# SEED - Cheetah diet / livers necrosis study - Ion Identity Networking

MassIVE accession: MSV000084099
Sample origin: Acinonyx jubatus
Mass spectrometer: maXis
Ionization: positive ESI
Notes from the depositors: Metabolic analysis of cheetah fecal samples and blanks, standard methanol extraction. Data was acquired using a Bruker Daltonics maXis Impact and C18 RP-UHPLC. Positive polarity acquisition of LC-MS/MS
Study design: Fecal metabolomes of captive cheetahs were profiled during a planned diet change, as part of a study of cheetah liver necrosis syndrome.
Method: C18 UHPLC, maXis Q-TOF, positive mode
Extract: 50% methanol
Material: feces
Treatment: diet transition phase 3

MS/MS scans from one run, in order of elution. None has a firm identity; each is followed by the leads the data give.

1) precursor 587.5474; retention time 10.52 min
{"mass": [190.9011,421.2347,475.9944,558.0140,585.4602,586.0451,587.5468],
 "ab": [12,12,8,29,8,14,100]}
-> Ion formula C36H72N2NaO2+; adduct and structure open. Another ion of the same compound would help confirm this.

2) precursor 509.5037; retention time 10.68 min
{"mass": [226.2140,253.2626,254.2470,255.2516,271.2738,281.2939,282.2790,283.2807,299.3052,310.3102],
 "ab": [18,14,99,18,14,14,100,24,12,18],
 "assignment": ["","C16H33N2+","C16H32NO+","","C16H35N2O+","C18H37N2+","C18H36NO+","","C18H39N2O+","C20H40NO+"]}
-> Tentatively N-[2-(tetradecanoylamino)ethyl]hexadecanamide, CCCCCCCCCCCCCCCC(=O)NCCNC(=O)CCCCCCCCCCCCC or a related isomer (C32H64N2O2, [M+H]+). Class: Fatty Acyls.
Structure candidates for C32H64N2O2 [M+H]+, most likely first: N-[2-(tetradecanoylamino)ethyl]hexadecanamide, CCCCCCCCCCCCCCCC(=O)NCCNC(=O)CCCCCCCCCCCCC, p=0.50; other, p=0.50

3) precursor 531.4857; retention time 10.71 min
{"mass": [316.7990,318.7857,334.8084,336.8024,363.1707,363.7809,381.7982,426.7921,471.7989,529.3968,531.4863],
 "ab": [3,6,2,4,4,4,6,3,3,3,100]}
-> Ion formula C32H64N2NaO2+; adduct and structure open. Another ion of the same compound would help confirm this.

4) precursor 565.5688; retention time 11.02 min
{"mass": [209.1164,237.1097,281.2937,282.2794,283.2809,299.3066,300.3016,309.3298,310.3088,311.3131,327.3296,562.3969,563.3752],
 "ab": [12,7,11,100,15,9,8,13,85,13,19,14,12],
 "assignment": ["","","C18H37N2+","C18H36NO+","","","","","C20H40NO+","","","",""]}
-> Tentative composition C36H73N2O2+. The call may need more than this one scan.
Structure candidates for C36H72N2O2 [M+H]+, most likely first: N-[2-(hexadecanoylamino)ethyl]octadecanamide, CCCCCCCCCCCCCCCCCC(=O)NCCNC(=O)CCCCCCCCCCCCCCC, p=0.10; CCCCCCCCCCCCCCCC(=O)NCCN(CC)C(=O)CCCCCCCCCCCCCCC (in silico), p=0.04; other, p=0.86

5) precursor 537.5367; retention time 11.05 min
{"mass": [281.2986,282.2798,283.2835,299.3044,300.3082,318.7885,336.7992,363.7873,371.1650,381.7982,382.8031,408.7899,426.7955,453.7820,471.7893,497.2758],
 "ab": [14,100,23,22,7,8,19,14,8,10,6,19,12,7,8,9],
 "assignment": ["","C18H36NO+","","C18H39N2O+","","","","","","","","","","","",""]}
-> Tentatively N-[2-(hexadecanoylamino)ethyl]hexadecanamide, CCCCCCCCCCCCCCCC(=O)NCCNC(=O)CCCCCCCCCCCCCCC or a related isomer (C34H68N2O2, [M+H]+). Class: Fatty Acyls.
Structure candidates for C34H68N2O2 [M+H]+, most likely first: N-[2-(hexadecanoylamino)ethyl]hexadecanamide, CCCCCCCCCCCCCCCC(=O)NCCNC(=O)CCCCCCCCCCCCCCC, p=0.65; other, p=0.35

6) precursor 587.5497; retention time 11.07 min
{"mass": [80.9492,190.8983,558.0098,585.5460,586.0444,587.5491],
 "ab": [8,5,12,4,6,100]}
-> Likely inorganic or metal-containing ion. A better scan would help confirm this.

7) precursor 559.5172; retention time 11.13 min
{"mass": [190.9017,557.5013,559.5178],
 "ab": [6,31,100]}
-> Likely inorganic or metal-containing ion. A better scan would help confirm this.

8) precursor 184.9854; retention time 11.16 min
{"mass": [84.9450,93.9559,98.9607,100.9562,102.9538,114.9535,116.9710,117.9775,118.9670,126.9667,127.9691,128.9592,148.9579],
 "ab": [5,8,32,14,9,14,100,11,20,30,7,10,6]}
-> Likely inorganic or metal-containing ion.

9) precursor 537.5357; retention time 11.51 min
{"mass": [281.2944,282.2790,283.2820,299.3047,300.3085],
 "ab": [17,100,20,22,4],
 "assignment": ["C18H37N2+","C18H36NO+","","C18H39N2O+",""]}
-> Tentatively N-[2-(hexadecanoylamino)ethyl]hexadecanamide, CCCCCCCCCCCCCCCC(=O)NCCNC(=O)CCCCCCCCCCCCCCC or a related isomer (C34H68N2O2, [M+H]+).
Structure candidates for C34H68N2O2 [M+H]+, most likely first: N-[2-(hexadecanoylamino)ethyl]hexadecanamide, CCCCCCCCCCCCCCCC(=O)NCCNC(=O)CCCCCCCCCCCCCCC, p=0.68; other, p=0.32

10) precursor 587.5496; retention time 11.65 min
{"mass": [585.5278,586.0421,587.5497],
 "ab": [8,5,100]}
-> Likely inorganic or metal-containing ion. A better scan would help confirm this.

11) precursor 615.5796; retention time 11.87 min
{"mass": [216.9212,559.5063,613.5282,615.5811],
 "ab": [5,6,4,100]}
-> Likely inorganic or metal-containing ion. A better scan would help confirm this.

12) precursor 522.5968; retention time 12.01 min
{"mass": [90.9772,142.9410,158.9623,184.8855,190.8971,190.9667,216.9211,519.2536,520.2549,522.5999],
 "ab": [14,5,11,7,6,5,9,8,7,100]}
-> Likely inorganic or metal-containing ion.

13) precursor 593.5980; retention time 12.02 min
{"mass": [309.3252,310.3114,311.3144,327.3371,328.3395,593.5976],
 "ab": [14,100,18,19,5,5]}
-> Tentative composition C38H77N2O2+. The call may need more than this one scan.

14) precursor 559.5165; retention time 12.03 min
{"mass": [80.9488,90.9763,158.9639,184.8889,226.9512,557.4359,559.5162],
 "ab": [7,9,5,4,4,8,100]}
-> Likely inorganic or metal-containing ion.

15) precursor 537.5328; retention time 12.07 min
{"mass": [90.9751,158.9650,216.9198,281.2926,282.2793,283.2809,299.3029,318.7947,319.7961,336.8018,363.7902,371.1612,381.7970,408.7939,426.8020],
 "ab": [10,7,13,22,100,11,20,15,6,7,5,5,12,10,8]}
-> Ion formula C34H69N2O2+; adduct and structure open. A better scan would help confirm this.

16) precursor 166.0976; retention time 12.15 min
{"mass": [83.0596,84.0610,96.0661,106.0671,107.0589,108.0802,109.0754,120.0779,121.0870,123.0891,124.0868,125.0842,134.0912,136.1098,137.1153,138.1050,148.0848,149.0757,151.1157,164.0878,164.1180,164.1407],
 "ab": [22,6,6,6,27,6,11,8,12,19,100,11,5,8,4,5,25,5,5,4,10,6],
 "assignment": ["C4H7N2+","","","","","C7H10N+","C6H9N2+","","","","C6H10N3+","","","","","","","","","","",""]}
-> Likely formula C8H11N3O ([M+H]+, ion C8H12N3O+). A better scan would help confirm this.

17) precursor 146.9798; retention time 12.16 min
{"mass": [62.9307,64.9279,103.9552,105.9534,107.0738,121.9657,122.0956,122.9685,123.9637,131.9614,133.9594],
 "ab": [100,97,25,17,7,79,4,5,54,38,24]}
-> Likely inorganic or metal-containing ion.

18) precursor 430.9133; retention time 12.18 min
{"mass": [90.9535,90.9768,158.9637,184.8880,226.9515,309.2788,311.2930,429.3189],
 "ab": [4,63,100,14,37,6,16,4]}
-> Probably not a sample metabolite as such: salt cluster ion, C6H6O12Na7+.

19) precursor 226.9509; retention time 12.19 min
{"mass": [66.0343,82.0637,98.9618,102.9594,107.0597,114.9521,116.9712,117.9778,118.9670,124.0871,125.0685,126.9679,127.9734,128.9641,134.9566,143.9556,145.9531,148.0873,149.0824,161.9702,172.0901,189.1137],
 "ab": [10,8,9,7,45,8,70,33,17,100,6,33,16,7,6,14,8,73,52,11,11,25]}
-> Likely inorganic or metal-containing ion. A better scan would help confirm this.
